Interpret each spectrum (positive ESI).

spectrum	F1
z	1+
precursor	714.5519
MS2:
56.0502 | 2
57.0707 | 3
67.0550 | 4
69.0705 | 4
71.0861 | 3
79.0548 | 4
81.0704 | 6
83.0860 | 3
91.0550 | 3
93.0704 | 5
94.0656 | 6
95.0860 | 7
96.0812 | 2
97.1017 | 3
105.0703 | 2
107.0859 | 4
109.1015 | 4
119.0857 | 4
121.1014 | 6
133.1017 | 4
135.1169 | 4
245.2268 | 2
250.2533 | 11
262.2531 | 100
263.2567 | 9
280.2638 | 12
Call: Small ions: 95.0860 C7H11+, 94.0656 C6H8N+, 93.0704 C7H9+, 81.0704 C6H9+. No confident formula. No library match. Observed at 9.0 min.

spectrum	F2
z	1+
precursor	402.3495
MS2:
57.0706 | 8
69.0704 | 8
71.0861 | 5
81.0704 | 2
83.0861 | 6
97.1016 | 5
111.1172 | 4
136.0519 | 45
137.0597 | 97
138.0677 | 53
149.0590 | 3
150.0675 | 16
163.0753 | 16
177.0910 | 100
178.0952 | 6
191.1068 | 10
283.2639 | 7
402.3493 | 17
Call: Small ions: 97.1016 C7H13+, 83.0861 C6H11+, 69.0704 C5H9+, 57.0706 C4H9+. No confident formula. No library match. Observed at 9.1 min.

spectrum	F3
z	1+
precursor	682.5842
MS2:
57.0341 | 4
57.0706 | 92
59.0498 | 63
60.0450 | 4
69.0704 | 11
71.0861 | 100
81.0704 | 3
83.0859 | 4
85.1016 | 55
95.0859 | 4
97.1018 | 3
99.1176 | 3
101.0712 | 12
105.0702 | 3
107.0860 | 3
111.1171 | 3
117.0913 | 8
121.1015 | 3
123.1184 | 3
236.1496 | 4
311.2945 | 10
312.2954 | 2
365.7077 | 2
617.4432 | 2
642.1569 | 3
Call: Small ions: 117.0913 C6H13O2+, 101.0712 C4H9N2O+, 85.1016 C6H13+, 71.0861 C5H11+, 69.0704 C5H9+, 59.0498 C3H7O+, 57.0706 C4H9+. No confident formula. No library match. Observed at 9.1 min.

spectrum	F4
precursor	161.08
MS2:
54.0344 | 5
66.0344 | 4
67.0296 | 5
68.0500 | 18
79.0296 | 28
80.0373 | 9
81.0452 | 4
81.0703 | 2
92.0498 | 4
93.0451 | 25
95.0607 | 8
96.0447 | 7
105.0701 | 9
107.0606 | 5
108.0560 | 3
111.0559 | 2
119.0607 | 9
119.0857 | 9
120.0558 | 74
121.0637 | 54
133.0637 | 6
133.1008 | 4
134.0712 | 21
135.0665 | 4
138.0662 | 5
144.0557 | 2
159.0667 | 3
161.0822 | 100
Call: Small ions: 107.0606 C6H7N2+, 96.0447 C5H6NO+, 95.0607 C5H7N2+, 93.0451 C5H5N2+, 92.0498 C6H6N+, 79.0296 C4H3N2+, 68.0500 C4H6N+, 67.0296 C3H3N2+, 54.0344 C3H4N+. No confident formula. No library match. Observed at 9.3 min.

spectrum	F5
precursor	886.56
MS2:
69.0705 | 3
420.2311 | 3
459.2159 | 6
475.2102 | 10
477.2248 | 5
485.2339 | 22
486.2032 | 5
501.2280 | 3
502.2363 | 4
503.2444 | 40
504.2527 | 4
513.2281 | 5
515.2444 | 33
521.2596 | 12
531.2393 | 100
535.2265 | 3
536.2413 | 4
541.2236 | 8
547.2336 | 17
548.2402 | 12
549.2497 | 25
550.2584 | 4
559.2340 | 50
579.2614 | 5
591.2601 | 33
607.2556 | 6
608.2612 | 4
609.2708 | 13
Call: Best ion formula, uncertain: C55H73N4O6+. The selected precursor is its M+1 isotope peak. Estimated probability 0.72. Observed at 9.3 min.

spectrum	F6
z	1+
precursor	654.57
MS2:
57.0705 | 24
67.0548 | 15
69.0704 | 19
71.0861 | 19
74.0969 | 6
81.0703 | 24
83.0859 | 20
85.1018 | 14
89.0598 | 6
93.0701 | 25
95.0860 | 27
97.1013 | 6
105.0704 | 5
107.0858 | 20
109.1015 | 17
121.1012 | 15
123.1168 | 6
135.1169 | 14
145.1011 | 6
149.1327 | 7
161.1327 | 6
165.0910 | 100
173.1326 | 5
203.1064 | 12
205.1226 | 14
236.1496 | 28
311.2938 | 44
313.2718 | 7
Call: Small ions: 173.1326 C13H17+, 161.1327 C12H17+, 149.1327 C11H17+, 145.1011 C11H13+, 135.1169 C10H15+, 123.1168 C9H15+, 109.1015 C8H13+, 107.0858 C8H11+, 105.0704 C8H9+, 97.1013 C7H13+, 95.0860 C7H11+, 93.0701 C7H9+, 89.0598 C4H9O2+, 85.1018 C6H13+, 83.0859 C6H11+, 81.0703 C6H9+, 74.0969 C4H12N+, 71.0861 C5H11+, 69.0704 C5H9+, 67.0548 C5H7+, 57.0705 C4H9+. No confident formula. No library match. Observed at 9.2 min.

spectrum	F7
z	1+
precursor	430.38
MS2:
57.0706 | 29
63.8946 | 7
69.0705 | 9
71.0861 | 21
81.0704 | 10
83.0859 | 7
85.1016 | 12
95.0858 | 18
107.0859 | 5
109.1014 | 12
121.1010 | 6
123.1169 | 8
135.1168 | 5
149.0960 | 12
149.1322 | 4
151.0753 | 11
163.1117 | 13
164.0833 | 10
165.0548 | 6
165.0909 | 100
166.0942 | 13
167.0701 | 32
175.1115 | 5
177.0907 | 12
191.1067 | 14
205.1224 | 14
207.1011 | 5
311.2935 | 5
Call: Small ions: 163.1117 C11H15O+, 149.0960 C10H13O+, 123.1169 C9H15+, 109.1014 C8H13+, 107.0859 C8H11+, 95.0858 C7H11+, 85.1016 C6H13+, 83.0859 C6H11+, 81.0704 C6H9+, 71.0861 C5H11+, 69.0705 C5H9+, 57.0706 C4H9+. No confident formula. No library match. Observed at 9.1 min.

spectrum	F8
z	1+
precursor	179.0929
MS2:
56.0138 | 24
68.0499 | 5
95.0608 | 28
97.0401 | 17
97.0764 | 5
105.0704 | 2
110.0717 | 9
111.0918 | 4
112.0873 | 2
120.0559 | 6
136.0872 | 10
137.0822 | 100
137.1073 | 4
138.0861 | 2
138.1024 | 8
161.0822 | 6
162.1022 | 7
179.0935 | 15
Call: Small ions: 161.0822 C8H9N4+, 137.0822 C6H9N4+, 136.0872 C7H10N3+, 120.0559 C6H6N3+, 110.0717 C5H8N3+, 97.0764 C5H9N2+, 97.0401 C4H5N2O+, 95.0608 C5H7N2+, 68.0499 C4H6N+. No confident formula. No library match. Observed at 9.3 min.

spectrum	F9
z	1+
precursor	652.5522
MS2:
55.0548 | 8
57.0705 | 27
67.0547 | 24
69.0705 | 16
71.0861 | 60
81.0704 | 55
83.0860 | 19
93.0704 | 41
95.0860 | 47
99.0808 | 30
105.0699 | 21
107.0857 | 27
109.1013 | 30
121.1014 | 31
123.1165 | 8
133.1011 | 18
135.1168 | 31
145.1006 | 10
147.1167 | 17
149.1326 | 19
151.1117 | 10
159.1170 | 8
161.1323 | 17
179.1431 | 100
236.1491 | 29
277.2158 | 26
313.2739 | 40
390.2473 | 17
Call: Small ions: 161.1323 C12H17+, 159.1170 C12H15+, 151.1117 C10H15O+, 149.1326 C11H17+, 147.1167 C11H15+, 135.1168 C10H15+, 133.1011 C10H13+, 123.1165 C9H15+, 109.1013 C8H13+, 107.0857 C8H11+, 105.0699 C8H9+, 99.0808 C6H11O+, 95.0860 C7H11+, 93.0704 C7H9+, 83.0860 C6H11+, 81.0704 C6H9+, 71.0861 C5H11+, 69.0705 C5H9+, 67.0547 C5H7+, 57.0705 C4H9+, 55.0548 C4H7+. No confident formula. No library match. Observed at 9.2 min.

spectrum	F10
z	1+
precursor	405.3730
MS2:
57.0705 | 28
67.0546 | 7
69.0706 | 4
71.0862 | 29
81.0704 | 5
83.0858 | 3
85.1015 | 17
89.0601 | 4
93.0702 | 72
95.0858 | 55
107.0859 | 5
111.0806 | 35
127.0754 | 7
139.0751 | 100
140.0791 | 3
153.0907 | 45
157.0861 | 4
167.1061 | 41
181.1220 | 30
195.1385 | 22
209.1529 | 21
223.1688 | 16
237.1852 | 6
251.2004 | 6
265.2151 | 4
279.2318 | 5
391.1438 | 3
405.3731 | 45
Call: Small ions: 127.0754 C7H11O2+, 111.0806 C7H11O+, 95.0858 C7H11+, 93.0702 C7H9+, 85.1015 C6H13+, 81.0704 C6H9+, 71.0862 C5H11+, 67.0546 C5H7+, 57.0705 C4H9+. No confident formula. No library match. Observed at 9.2 min.

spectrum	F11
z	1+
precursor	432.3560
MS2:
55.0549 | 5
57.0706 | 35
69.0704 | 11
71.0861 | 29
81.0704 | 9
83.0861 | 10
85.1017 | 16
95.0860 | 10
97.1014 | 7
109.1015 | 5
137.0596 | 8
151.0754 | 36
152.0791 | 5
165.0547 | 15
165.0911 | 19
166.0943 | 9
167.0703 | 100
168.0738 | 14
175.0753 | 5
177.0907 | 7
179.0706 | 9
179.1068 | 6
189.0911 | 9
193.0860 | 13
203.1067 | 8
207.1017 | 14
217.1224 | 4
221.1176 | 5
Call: Small ions: 97.1014 C7H13+, 95.0860 C7H11+, 85.1017 C6H13+, 83.0861 C6H11+, 81.0704 C6H9+, 71.0861 C5H11+, 69.0704 C5H9+, 55.0549 C4H7+. No confident formula. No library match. Observed at 9.0 min.

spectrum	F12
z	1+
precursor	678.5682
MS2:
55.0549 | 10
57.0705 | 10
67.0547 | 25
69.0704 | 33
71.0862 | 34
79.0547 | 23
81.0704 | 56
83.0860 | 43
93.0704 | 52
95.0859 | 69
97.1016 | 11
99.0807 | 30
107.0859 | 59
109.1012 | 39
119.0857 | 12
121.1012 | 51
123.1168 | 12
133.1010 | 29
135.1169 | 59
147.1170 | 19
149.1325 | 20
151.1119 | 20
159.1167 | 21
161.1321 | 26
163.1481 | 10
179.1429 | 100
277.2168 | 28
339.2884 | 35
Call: Small ions: 163.1481 C12H19+, 161.1321 C12H17+, 159.1167 C12H15+, 151.1119 C10H15O+, 149.1325 C11H17+, 147.1170 C11H15+, 135.1169 C10H15+, 133.1010 C10H13+, 123.1168 C9H15+, 119.0857 C9H11+, 109.1012 C8H13+, 107.0859 C8H11+, 99.0807 C6H11O+, 97.1016 C7H13+, 95.0859 C7H11+, 93.0704 C7H9+, 83.0860 C6H11+, 81.0704 C6H9+, 79.0547 C6H7+, 71.0862 C5H11+, 69.0704 C5H9+, 67.0547 C5H7+, 57.0705 C4H9+, 55.0549 C4H7+. No confident formula. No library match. Observed at 9.2 min.

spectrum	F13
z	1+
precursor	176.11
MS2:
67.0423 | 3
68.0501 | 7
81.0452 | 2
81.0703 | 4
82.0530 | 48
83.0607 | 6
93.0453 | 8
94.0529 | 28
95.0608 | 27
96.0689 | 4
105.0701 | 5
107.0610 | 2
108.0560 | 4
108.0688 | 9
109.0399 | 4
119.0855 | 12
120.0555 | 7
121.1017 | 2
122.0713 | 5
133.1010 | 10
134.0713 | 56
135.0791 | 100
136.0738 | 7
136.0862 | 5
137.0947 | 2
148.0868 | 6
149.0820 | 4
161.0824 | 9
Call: No confident formula. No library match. Observed at 9.2 min.

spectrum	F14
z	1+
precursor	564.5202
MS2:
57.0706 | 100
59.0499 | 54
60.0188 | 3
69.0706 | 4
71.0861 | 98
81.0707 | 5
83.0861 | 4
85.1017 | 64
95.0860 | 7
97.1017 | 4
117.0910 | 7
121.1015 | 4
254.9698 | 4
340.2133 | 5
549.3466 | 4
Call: Small ions: 117.0910 C6H13O2+, 95.0860 C7H11+, 85.1017 C6H13+, 71.0861 C5H11+. No confident formula. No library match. Observed at 9.1 min.

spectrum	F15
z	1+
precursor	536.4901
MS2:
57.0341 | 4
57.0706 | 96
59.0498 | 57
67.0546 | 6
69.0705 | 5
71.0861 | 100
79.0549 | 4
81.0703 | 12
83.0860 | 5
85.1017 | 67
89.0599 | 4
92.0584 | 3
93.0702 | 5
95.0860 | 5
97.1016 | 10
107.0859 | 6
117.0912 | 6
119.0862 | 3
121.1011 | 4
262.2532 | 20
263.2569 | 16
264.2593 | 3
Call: Small ions: 117.0912 C6H13O2+, 107.0859 C8H11+, 97.1016 C7H13+, 85.1017 C6H13+, 83.0860 C6H11+, 81.0703 C6H9+, 71.0861 C5H11+, 67.0546 C5H7+, 59.0498 C3H7O+, 57.0706 C4H9+. No confident formula. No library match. Observed at 9.1 min.

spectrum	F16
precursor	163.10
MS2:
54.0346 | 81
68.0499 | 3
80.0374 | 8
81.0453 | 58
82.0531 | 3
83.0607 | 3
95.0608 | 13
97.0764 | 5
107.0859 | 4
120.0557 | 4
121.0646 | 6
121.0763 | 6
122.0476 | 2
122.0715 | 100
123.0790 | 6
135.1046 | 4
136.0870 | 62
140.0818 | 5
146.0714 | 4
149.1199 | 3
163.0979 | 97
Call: Small ions: 122.0715 C6H8N3+, 121.0763 C7H9N2+, 121.0646 C8H9O+, 95.0608 C5H7N2+, 81.0453 C4H5N2+. No confident formula. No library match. Observed at 9.2 min.

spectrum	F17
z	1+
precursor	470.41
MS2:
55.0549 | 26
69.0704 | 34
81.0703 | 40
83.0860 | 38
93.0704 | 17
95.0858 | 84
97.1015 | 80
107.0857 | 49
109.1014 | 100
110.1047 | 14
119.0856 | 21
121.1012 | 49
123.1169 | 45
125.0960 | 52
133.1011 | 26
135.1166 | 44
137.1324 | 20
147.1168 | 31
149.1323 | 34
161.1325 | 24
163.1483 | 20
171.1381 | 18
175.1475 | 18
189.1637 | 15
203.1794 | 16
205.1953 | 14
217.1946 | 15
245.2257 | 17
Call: Small ions: 171.1381 C10H19O2+, 163.1483 C12H19+, 161.1325 C12H17+, 149.1323 C11H17+, 147.1168 C11H15+, 137.1324 C10H17+, 135.1166 C10H15+, 133.1011 C10H13+, 125.0960 C8H13O+, 123.1169 C9H15+, 119.0856 C9H11+, 109.1014 C8H13+, 107.0857 C8H11+, 97.1015 C7H13+, 95.0858 C7H11+, 93.0704 C7H9+, 83.0860 C6H11+, 81.0703 C6H9+, 69.0704 C5H9+, 55.0549 C4H7+. No confident formula. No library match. Observed at 9.1 min.

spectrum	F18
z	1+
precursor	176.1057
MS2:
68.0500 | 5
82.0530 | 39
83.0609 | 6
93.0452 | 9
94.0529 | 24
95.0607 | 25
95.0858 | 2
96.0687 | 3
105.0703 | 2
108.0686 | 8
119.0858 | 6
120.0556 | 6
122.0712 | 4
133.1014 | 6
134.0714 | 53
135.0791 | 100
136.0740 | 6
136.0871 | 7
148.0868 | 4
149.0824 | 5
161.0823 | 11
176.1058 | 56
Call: Small ions: 161.0823 C8H9N4+, 136.0871 C7H10N3+, 134.0714 C7H8N3+, 133.1014 C10H13+, 120.0556 C6H6N3+, 119.0858 C9H11+. No confident formula. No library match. Observed at 9.1 min.

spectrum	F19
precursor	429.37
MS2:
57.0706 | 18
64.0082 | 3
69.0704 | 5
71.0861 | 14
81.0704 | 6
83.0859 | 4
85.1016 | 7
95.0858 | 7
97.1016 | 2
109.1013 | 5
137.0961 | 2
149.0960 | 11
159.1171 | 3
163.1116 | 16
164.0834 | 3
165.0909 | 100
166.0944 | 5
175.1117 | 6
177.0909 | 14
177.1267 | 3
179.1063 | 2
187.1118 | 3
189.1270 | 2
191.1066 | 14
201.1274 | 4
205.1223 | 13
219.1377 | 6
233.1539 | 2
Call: Small ions: 149.0960 C10H13O+, 95.0858 C7H11+, 85.1016 C6H13+, 81.0704 C6H9+, 71.0861 C5H11+, 57.0706 C4H9+. No confident formula. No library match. Observed at 9.1 min.

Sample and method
Species: Euphorbiaceae
Acquired on: Q-Exactive Plus
Preparation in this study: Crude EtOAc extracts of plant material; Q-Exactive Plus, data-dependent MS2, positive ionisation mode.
Extract: ethyl acetate
Setting: New Caledonia
Method: Q-Exactive Plus, ddMS2, positive mode
Material: plant crude extract
Dataset: New Caledonian Euphorbiaceae part1
Accession: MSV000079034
